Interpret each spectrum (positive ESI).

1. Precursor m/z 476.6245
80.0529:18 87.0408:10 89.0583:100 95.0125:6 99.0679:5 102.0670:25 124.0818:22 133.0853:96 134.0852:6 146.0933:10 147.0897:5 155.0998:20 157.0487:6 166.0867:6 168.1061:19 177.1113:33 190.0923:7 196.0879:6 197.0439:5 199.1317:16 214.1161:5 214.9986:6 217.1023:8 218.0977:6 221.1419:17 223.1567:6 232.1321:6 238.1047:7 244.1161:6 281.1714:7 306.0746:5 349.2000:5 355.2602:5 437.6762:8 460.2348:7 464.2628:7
Fragments with one fitting formula: 133.0853 C6H13O3+, 95.0125 C5H3O2+, 89.0583 C4H9O2+. Often a marker: 133.0853 (polyethylene glycol unit), 89.0583 (polyethylene glycol unit); isomers are possible. Retention 225 s.

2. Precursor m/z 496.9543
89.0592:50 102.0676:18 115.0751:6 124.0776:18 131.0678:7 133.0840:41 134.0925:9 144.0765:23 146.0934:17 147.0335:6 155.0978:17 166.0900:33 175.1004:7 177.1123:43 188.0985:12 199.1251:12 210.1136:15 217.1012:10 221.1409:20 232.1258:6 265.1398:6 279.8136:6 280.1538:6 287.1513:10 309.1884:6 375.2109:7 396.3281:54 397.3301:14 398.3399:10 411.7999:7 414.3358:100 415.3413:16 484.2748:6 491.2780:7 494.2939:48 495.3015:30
Fragments with one fitting formula: 115.0751 C6H11O2+, 89.0592 C4H9O2+. Often a marker: 89.0592 (polyethylene glycol unit); isomers are possible. Retention 226 s.

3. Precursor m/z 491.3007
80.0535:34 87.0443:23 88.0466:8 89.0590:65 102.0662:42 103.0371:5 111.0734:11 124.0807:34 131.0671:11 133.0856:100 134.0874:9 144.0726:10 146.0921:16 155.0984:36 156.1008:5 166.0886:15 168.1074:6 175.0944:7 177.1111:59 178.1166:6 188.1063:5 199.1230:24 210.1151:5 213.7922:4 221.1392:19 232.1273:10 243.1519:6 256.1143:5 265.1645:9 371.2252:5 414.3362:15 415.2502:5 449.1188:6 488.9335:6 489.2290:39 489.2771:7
Ion formula probably C28H43O7+. This ion alone may not settle the call. Estimated probability 0.66. Retention 226 s.

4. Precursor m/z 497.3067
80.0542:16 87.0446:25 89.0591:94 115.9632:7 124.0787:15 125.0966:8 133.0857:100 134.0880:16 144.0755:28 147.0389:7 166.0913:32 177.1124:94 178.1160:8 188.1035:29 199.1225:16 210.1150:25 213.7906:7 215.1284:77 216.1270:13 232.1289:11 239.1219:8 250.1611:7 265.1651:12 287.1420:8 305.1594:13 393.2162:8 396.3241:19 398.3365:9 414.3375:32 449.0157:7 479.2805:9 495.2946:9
Fragments with one fitting formula: 144.0755 C5H10N3O2+, 133.0857 C6H13O3+, 89.0591 C4H9O2+. Often a marker: 133.0857 (polyethylene glycol unit), 89.0591 (polyethylene glycol unit); isomers are possible. Retention 226 s.

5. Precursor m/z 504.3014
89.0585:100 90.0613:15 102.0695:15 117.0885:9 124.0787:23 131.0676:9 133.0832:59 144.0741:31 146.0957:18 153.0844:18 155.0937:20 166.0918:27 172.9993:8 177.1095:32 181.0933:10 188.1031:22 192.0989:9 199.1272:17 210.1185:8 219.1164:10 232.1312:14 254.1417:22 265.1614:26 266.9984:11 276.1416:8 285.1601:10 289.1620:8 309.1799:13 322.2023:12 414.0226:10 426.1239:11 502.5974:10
Ion formula probably C21H46NO12+. A better scan would help confirm this. Retention 226 s.

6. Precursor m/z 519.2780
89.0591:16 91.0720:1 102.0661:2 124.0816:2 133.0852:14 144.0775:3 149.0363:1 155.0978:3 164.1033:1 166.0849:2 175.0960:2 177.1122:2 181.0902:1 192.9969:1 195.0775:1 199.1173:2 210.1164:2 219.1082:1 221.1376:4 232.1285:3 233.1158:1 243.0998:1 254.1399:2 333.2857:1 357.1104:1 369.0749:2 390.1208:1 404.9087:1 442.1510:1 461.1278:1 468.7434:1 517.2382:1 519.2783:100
Ion formula probably C25H43O11+. A better scan would help confirm this. Estimated probability 0.83. Retention 227 s.
Ranked candidates for C25H42O11 [M+H]+: O=Cc1ccc(OCCOCCOCCOCCOCCOCCOCCOCCOCCO)cc1, p=15% | other, p=85%

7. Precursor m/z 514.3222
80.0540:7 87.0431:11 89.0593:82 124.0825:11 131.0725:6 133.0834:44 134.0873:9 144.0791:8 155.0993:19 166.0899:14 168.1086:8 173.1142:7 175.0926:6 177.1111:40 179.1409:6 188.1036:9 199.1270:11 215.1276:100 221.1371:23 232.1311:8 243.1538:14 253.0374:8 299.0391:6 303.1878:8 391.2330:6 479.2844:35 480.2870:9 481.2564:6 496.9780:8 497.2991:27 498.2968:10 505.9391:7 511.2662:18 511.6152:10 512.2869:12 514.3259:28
Precursor loses H2O + NH3 to 479.2844. Fragments: 479.2844 C23H43O10+, 215.1276 C11H19O4+, 177.1111 C8H17O4+, 89.0593 C4H9O2+. Ion C23H48NO11+, likely [M+NH4]+ of C23H44O11; structure open. Estimated probability 0.88. Retention 227 s.
Ranked candidates for C23H44O11 [M+NH4]+: O=C(O)CCCCCCCC(=O)OCCOCCOCCOCCOCCOCCOCCO (in silico), p=18% | other, p=82%

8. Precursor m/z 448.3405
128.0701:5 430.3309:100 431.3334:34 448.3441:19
Composition C27H46NO4+; not identified further. Likely class: Steroids and steroid derivatives. A better scan would help confirm this. Estimated probability 0.98. Retention 227 s.

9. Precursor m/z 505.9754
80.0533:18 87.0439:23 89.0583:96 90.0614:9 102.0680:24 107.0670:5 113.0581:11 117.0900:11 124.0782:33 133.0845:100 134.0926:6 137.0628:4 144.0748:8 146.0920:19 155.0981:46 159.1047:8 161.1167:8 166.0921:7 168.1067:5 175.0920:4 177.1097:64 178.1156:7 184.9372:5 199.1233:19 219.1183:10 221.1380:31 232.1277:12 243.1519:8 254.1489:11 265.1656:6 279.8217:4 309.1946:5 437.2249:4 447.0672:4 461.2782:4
Fragments with one fitting formula: 161.1167 C8H17O3+, 89.0583 C4H9O2+, 87.0439 C4H7O2+. Often a marker: 89.0583 (polyethylene glycol unit); isomers are possible. Retention 228 s.

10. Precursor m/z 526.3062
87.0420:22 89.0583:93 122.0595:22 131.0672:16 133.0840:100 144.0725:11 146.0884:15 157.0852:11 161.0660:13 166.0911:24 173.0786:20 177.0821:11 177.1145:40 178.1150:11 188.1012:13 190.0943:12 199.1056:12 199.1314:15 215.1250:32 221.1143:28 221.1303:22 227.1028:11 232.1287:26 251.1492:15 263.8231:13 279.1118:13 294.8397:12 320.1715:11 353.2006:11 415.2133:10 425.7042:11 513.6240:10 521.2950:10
Fragments with one fitting formula: 157.0852 C8H13O3+, 89.0583 C4H9O2+. Often a marker: 89.0583 (polyethylene glycol unit); isomers are possible. Retention 228 s.

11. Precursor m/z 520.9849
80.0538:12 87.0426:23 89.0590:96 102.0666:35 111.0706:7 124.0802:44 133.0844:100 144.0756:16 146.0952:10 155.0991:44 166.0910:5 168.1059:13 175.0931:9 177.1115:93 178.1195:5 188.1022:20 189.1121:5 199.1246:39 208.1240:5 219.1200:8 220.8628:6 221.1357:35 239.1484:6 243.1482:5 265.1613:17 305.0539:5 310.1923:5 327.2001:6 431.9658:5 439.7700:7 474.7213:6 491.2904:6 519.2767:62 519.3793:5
Fragments with one fitting formula: 144.0756 C5H10N3O2+, 89.0590 C4H9O2+, 87.0426 C4H7O2+. Often a marker: 89.0590 (polyethylene glycol unit); isomers are possible. Retention 229 s.

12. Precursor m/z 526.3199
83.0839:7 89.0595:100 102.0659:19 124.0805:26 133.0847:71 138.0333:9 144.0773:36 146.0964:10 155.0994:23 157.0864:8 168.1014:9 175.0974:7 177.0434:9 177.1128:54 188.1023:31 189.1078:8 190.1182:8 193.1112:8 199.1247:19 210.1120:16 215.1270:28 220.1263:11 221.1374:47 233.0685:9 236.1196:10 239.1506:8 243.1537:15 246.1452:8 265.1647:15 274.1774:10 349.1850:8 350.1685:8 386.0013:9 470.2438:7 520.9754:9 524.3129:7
Fragments with one fitting formula: 146.0964 C10H12N+, 89.0595 C4H9O2+. Often a marker: 89.0595 (polyethylene glycol unit); isomers are possible. Retention 229 s.

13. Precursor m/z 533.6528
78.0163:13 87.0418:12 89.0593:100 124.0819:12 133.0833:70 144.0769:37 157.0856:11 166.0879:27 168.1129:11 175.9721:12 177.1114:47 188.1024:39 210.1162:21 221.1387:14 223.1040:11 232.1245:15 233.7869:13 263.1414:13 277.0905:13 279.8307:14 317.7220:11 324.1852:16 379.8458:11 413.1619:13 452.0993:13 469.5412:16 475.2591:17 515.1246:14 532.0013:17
Fragments with one fitting formula: 157.0856 C8H13O3+, 89.0593 C4H9O2+. Often a marker: 89.0593 (polyethylene glycol unit); isomers are possible. Retention 229 s.

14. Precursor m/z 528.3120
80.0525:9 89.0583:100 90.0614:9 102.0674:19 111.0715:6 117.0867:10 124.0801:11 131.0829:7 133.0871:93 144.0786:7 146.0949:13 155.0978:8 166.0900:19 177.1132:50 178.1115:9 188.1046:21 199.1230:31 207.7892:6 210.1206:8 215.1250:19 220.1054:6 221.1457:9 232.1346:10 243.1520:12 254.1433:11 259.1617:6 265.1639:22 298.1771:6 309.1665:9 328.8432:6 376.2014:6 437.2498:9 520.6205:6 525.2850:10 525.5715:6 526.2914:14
Tentatively [N-]=[N+]=NCCOCCOCCOCCOCCOCCOCCOCCOCCOCCOCCO (C22H45N3O11, [M+H]+). A better scan would help confirm this. Estimated probability 0.63. Retention 229 s.
Ranked candidates for C22H45N3O11 [M+H]+: [N-]=[N+]=NCCOCCOCCOCCOCCOCCOCCOCCOCCOCCOCCO, p=63% | other, p=37%

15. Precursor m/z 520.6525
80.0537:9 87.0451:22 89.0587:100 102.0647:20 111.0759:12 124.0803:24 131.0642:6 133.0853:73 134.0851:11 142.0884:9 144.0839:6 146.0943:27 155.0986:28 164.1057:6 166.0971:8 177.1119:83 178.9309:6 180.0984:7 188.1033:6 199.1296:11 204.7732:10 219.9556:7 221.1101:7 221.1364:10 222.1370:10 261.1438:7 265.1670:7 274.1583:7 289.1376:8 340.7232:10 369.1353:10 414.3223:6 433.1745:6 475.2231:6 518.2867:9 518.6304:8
Fragments with one fitting formula: 133.0853 C6H13O3+, 102.0647 C3H8N3O+, 89.0587 C4H9O2+. Often a marker: 133.0853 (polyethylene glycol unit), 89.0587 (polyethylene glycol unit); isomers are possible. Retention 230 s.

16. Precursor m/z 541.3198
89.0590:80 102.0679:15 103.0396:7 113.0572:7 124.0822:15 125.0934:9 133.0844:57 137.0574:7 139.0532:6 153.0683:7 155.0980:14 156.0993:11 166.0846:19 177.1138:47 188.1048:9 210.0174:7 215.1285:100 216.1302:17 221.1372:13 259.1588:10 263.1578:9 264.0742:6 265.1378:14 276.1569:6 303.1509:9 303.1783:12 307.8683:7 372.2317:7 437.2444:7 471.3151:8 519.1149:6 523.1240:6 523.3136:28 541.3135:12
Composition C25H49O12+; not identified further. A better scan would help confirm this. Retention 230 s.

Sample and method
Source: Homo sapiens
Instrument: maXis impact HD
Preparation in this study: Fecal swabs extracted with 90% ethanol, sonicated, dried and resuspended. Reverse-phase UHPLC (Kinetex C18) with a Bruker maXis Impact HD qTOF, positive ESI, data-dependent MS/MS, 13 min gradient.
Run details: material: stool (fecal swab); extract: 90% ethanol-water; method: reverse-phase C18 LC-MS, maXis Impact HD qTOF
Title: American Gut Phase 1 - Metabolomics
